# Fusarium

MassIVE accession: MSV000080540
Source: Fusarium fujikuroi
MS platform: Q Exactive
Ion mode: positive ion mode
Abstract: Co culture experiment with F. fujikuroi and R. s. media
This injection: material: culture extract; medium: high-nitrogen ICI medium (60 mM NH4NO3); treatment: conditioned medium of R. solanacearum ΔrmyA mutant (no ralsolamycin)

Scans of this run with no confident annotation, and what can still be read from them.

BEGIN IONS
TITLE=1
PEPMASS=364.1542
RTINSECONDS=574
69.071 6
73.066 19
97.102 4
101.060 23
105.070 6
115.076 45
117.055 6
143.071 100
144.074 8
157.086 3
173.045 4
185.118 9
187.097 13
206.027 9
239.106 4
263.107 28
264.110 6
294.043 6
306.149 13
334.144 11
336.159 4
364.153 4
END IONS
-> Ion formula probably C22H22NO4+. Possibly formed in the source.
Peaks:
  69.071 C5H9+
  73.066 C4H9O+
  97.102 C7H13+
  101.060 C5H9O2+
  105.070 C8H9+
  115.076 C6H11O2+
  117.055 C5H9O3+
  187.097 C9H15O4+ (C13H7N lost)
  239.106 C16H15O2+ (C6H7NO2 lost)
  263.107 C18H15O2+ (C4H7NO2 lost)
  306.149 C20H20NO2+ (C2H2O2 lost)
  334.144 C21H20NO3+ (CH2O lost)
  364.153 C22H22NO4+ (precursor)

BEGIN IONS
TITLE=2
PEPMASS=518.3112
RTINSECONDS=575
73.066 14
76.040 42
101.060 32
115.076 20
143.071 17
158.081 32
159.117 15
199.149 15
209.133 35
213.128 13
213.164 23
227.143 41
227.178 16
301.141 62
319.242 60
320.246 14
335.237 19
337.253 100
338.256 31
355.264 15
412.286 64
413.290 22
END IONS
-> Small ions: 159.117 C12H15+, 101.060 C5H9O2+, 76.040 C2H6NO2+, 73.066 C4H9O+.

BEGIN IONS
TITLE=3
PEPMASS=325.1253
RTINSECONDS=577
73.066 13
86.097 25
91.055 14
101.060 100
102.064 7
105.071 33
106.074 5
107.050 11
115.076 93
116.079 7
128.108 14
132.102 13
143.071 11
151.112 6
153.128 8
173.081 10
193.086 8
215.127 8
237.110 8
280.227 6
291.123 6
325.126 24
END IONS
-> Small ions: 105.071 C8H9+, 101.060 C5H9O2+, 91.055 C7H7+, 86.097 C5H12N+, 73.066 C4H9O+. Formula candidates: C12H25N2O4S2+ (83% of fragment height).
